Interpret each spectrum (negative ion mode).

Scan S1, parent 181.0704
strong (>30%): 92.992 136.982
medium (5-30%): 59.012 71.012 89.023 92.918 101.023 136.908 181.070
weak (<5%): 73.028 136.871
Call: Composition C6H13O6-; not identified further. Some main peaks are unassigned, so the spectrum may be mixed. The spectrum may be mixed. Eluted at 11.4 min. Collision energy 30.

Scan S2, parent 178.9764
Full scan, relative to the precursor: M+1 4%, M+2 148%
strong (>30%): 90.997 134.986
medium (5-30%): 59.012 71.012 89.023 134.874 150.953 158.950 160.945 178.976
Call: Reads as inorganic or metal-containing ion. Confidence 0.80. Eluted at 11.4 min. Collision energy 30.

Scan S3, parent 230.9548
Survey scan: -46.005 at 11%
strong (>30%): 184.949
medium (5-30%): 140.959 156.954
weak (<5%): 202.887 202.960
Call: Reads as inorganic or metal-containing ion. Confidence 0.80. Eluted at 11.4 min. Collision energy 30.

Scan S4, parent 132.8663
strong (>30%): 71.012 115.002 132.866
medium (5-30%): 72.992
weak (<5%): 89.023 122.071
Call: Formula: undetermined. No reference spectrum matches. The spectrum may be mixed. Eluted at 11.4 min. Collision energy 30.

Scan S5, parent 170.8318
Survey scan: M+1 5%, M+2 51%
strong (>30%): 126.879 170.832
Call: Reads as inorganic or metal-containing ion. Confidence 0.65. Eluted at 11.4 min. Collision energy 30.

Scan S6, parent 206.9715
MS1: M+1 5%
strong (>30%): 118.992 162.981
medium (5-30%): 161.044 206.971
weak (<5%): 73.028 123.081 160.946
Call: Ion C4F5O4-, likely [M-H]- of C4HF5O4; structure open. A better scan would help confirm this. Confidence 0.70. Eluted at 11.4 min. Collision energy 30.
Annotated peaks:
  118.992 = C2F5- loss of C2O4
  162.981 = C3F5O2- loss of CO2
  206.971 = C4F5O4- precursor

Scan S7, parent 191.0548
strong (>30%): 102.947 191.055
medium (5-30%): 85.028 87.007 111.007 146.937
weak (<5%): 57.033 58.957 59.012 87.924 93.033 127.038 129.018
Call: Composition C7H11O6-; not identified further. The spectrum may be mixed. Eluted at 11.4 min. Collision energy 30.

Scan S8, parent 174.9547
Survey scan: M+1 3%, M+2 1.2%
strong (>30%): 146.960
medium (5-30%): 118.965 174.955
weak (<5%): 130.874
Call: Likely calcium adduct ion: CaC3H3O6-. Confidence 0.89. Eluted at 11.4 min. Collision energy 30.

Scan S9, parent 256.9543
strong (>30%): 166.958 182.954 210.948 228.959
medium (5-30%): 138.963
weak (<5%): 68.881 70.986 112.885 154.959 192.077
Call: Reads as inorganic or metal-containing ion. Confidence 0.80. Eluted at 11.4 min. Collision energy 30.

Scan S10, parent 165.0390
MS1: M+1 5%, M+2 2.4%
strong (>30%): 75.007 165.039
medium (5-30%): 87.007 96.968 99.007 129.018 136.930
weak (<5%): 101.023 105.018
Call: [M-H]- of C5H10O6, probably Xylonic acid, O=C(O)C(O)C(O)C(O)CO. A better scan would help confirm this. Confidence 0.75. Eluted at 11.4 min. Collision energy 30.
Annotated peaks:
  75.007 = C2H3O3- loss of C3H6O3
  87.007 = C3H3O3- loss of C2H6O3
  99.007 = C4H3O3- loss of CH6O3
  101.023 = C4H5O3- loss of CH2O2 + H2O
  129.018 = C5H5O4- loss of 2 H2O
  165.039 = C5H9O6- precursor
Ranked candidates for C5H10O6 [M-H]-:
  Xylonic acid, O=C(O)C(O)C(O)C(O)CO 0.75
  other 0.25

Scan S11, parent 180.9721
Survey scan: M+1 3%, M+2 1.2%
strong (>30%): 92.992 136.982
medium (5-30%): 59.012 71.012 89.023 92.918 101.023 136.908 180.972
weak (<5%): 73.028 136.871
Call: Reads as inorganic or metal-containing ion. Confidence 0.80. Eluted at 11.4 min. Collision energy 30.

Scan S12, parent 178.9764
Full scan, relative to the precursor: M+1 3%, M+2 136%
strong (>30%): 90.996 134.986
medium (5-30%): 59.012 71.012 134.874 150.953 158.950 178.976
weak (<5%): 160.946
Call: Reads as inorganic or metal-containing ion. Confidence 0.80. Eluted at 11.4 min. Collision energy 30.

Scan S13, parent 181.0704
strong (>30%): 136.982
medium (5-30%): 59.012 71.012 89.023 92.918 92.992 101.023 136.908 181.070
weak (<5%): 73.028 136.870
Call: Composition C6H13O6-; not identified further. Some main peaks are unassigned, so the spectrum may be mixed. The spectrum may be mixed. Eluted at 11.4 min. Collision energy 30.

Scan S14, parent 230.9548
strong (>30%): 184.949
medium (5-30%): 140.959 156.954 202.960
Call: Reads as inorganic or metal-containing ion. Confidence 0.80. Eluted at 11.4 min. Collision energy 30.

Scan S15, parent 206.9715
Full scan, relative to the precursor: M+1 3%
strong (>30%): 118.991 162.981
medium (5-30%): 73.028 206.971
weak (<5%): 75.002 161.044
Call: Ion C4F5O4-, likely [M-H]- of C4HF5O4; structure open. A better scan would help confirm this. Confidence 0.70. Eluted at 11.4 min. Collision energy 30.
Annotated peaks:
  118.991 = C2F5- loss of C2O4
  162.981 = C3F5O2- loss of CO2
  206.971 = C4F5O4- precursor

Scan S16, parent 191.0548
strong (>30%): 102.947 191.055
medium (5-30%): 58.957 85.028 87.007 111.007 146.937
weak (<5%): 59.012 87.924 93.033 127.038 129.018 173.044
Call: Composition C7H11O6-; not identified further. The spectrum may be mixed. Eluted at 11.4 min. Collision energy 30.

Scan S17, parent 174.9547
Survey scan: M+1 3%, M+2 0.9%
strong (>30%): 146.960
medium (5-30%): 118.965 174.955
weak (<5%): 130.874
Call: Likely calcium adduct ion: CaC3H3O6-. Confidence 0.89. Eluted at 11.5 min. Collision energy 30.

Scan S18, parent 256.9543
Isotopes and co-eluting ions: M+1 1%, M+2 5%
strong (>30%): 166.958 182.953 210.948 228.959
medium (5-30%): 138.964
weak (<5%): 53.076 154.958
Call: Reads as inorganic or metal-containing ion. Confidence 0.80. Eluted at 11.5 min. Collision energy 30.

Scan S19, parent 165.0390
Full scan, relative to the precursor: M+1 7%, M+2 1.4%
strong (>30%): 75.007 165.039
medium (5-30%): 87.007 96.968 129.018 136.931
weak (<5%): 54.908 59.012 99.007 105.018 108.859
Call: [M-H]- of C5H10O6, probably Xylonic acid, O=C(O)C(O)C(O)C(O)CO. Class: Organooxygen compounds. A better scan would help confirm this. Confidence 0.75. Eluted at 11.5 min. Collision energy 30.
Annotated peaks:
  59.012 = C2H3O2- acetate or sugar cross-ring ion
  75.007 = C2H3O3- loss of C3H6O3
  87.007 = C3H3O3- loss of C2H6O3
  105.018 = C3H5O4- loss of C2H4O2
  129.018 = C5H5O4- loss of 2 H2O
  165.039 = C5H9O6- precursor
Ranked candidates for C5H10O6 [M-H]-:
  Xylonic acid, O=C(O)C(O)C(O)C(O)CO 0.75
  other 0.25

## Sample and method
Species: Homo sapiens
MS platform: Thermo Q Exactive Plus Orbitrap
Preparation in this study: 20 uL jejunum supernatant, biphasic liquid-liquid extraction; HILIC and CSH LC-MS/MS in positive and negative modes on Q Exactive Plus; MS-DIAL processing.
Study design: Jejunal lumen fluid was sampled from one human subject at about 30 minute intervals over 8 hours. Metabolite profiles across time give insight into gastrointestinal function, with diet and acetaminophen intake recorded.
Material: jejunum lumen supernatant
Method: HILIC, negative mode
Time: time point 5
This injection: factor: Time point 5
Study: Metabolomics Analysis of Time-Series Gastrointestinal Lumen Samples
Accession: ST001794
